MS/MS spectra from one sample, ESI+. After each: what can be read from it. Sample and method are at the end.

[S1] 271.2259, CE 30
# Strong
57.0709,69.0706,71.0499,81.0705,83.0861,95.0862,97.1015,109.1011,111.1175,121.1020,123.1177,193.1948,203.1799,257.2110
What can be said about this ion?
Likely formula C16H30O3 ([M+H]+, ion C16H31O3+). (p = 0.78). Elutes at 15.4 min.
Fragment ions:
m/z 257.2110 C15H29O3+ loss of CH2
m/z 203.1799 C15H23+ loss of CH8O3
m/z 193.1948 C14H25+ loss of C2H6O3
m/z 123.1177 C9H15+ loss of C7H16O3
m/z 121.1020 C9H13+ loss of C7H18O3
m/z 111.1175 C8H15+ loss of C8H16O3
m/z 109.1011 C8H13+ loss of C8H18O3
m/z 97.1015 C7H13+ loss of C9H18O3
m/z 95.0862 C7H11+ loss of C9H20O3
m/z 83.0861 C6H11+ loss of C10H20O3
m/z 81.0705 C6H9+ loss of C10H22O3
m/z 71.0499 C4H7O+
m/z 69.0706 C5H9+
m/z 57.0709 C4H9+

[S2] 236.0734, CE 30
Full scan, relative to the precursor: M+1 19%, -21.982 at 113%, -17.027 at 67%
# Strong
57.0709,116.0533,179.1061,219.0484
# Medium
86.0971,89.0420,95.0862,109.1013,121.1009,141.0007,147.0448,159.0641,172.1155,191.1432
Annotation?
Best ion formula, uncertain: C12H14NO2S+. (p = 0.79). Elutes at 15.4 min.
Fragment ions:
m/z 219.0484 C12H11O2S+ loss of NH3
m/z 147.0448 C9H7O2+ loss of C3H7NS
m/z 141.0007 C6H5O2S+ loss of C6H9N
m/z 121.1009 C9H13+ loss of C3HNO2S
m/z 95.0862 C7H11+ loss of C5H3NO2S
m/z 89.0420 C4H9S+ loss of C8H5NO2
m/z 57.0709 C4H9+ loss of C8H5NO2S

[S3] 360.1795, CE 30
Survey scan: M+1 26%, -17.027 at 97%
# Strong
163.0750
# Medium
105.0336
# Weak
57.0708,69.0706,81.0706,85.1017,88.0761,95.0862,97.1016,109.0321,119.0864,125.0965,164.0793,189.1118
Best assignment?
Tentatively Di(propylene glycol) dibenzoate, CC(COCC(C)OC(=O)c1ccccc1)OC(=O)c1ccccc1 (C20H22O5, [M+NH4]+). Class: Benzene and substituted derivatives. (p = 0.60). Elutes at 15.4 min.
Fragment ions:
m/z 163.0750 C10H11O2+ loss of C10H15NO3
m/z 119.0864 C9H11+
m/z 105.0336 C7H5O+
m/z 95.0862 C7H11+
Chance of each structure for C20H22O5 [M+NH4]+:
60% Di(propylene glycol) dibenzoate, CC(COCC(C)OC(=O)c1ccccc1)OC(=O)c1ccccc1
14% 2-(2-benzoyloxypropoxy)propyl benzoate, CC(COC(=O)c1ccccc1)OCC(C)OC(=O)c1ccccc1
6% 2-(1-benzoyloxypropan-2-yloxy)propyl benzoate, CC(COC(=O)c1ccccc1)OC(C)COC(=O)c1ccccc1
4% 3-(3-benzoyloxypropoxy)propyl benzoate, O=C(OCCCOCCCOC(=O)c1ccccc1)c1ccccc1
16% other

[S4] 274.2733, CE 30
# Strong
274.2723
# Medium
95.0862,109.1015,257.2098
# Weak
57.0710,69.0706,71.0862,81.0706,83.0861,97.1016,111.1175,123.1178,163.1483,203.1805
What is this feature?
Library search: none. Formula: undetermined. By mass alone: 71.0862 C5H11+, 69.0706 C5H9+. Elutes at 15.4 min.

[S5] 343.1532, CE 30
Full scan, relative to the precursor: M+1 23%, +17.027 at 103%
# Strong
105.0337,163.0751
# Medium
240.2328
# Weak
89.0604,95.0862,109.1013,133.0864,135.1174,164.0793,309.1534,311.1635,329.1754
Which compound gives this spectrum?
Tentatively Di(propylene glycol) dibenzoate, CC(COCC(C)OC(=O)c1ccccc1)OC(=O)c1ccccc1 (C20H22O5, [M+H]+). Class: Benzene and substituted derivatives. (p = 0.58). Elutes at 15.4 min.
Fragment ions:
m/z 163.0751 C10H11O2+ loss of C10H12O3
m/z 105.0337 C7H5O+
Chance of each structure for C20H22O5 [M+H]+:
58% Di(propylene glycol) dibenzoate, CC(COCC(C)OC(=O)c1ccccc1)OC(=O)c1ccccc1
11% 2-(2-benzoyloxypropoxy)propyl benzoate, CC(COC(=O)c1ccccc1)OCC(C)OC(=O)c1ccccc1
10% 3-(3-benzoyloxypropoxy)propyl benzoate, O=C(OCCCOCCCOC(=O)c1ccccc1)c1ccccc1
9% 2-(1-benzoyloxypropan-2-yloxy)propyl benzoate, CC(COC(=O)c1ccccc1)OC(C)COC(=O)c1ccccc1
12% other

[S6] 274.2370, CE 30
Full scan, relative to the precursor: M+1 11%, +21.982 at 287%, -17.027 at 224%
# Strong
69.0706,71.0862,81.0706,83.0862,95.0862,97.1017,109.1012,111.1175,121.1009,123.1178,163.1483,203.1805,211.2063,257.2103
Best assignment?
The ion is C15H32NO3+. (p = 0.99). Elutes at 15.4 min.
Fragment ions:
m/z 211.2063 C14H27O+ loss of CH5NO2
m/z 203.1805 C15H23+ loss of H9NO3
m/z 163.1483 C12H19+ loss of C3H13NO3
m/z 123.1178 C9H15+ loss of C6H17NO3
m/z 121.1009 C9H13+ loss of C6H19NO3
m/z 111.1175 C8H15+ loss of C7H17NO3
m/z 109.1012 C8H13+ loss of C7H19NO3
m/z 97.1017 C7H13+ loss of C8H19NO3
m/z 95.0862 C7H11+ loss of C8H21NO3
m/z 83.0862 C6H11+ loss of C9H21NO3
m/z 81.0706 C6H9+ loss of C9H23NO3
m/z 71.0862 C5H11+
m/z 69.0706 C5H9+

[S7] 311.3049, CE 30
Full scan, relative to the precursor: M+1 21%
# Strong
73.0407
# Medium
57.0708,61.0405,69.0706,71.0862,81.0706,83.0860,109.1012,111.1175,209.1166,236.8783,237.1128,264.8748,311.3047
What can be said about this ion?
Best ion formula, uncertain: C19H39N2O+. (p = 0.56). Elutes at 15.4 min.
Fragment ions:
m/z 311.3047 C19H39N2O+ (precursor)
m/z 111.1175 C8H15+
m/z 109.1012 C8H13+
m/z 83.0860 C6H11+
m/z 81.0706 C6H9+
m/z 73.0407 C2H5N2O+
m/z 71.0862 C5H11+
m/z 69.0706 C5H9+
m/z 57.0708 C4H9+
Chance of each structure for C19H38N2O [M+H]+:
20% [(Z)-octadec-9-enyl]urea, CCCCCCCCC=CCCCCCCCCNC(N)=O
80% other

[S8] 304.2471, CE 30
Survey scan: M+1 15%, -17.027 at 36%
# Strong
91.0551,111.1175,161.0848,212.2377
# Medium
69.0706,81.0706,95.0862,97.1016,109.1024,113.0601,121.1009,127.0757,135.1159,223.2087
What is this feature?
Best ion formula, uncertain: C16H34NO4+. This scan alone may not settle the call. (p = 0.79). Elutes at 15.3 min.
Fragment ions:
m/z 212.2377 C14H30N+ loss of C2H4O4
m/z 127.0757 C7H11O2+ loss of C9H23NO2
m/z 121.1009 C9H13+ loss of C7H21NO4
m/z 113.0601 C6H9O2+ loss of C10H25NO2
m/z 111.1175 C8H15+ loss of C8H19NO4
m/z 109.1024 C8H13+ loss of C8H21NO4
m/z 97.1016 C7H13+
m/z 95.0862 C7H11+
m/z 91.0551 C7H7+
m/z 81.0706 C6H9+
m/z 69.0706 C5H9+

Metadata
Source: Homo sapiens
MS platform: Agilent 6545 QTOF
This injection: genotype: KDM2B knockdown (shKDM2B); strain: MDA-MB-231; material: breast cancer cells; extract: 80% methanol; chromatography: Reversed phase; Agilent InfityLab Poroshell 120 SB-C18 (100 x 2.1mm, 2.7um)
Project: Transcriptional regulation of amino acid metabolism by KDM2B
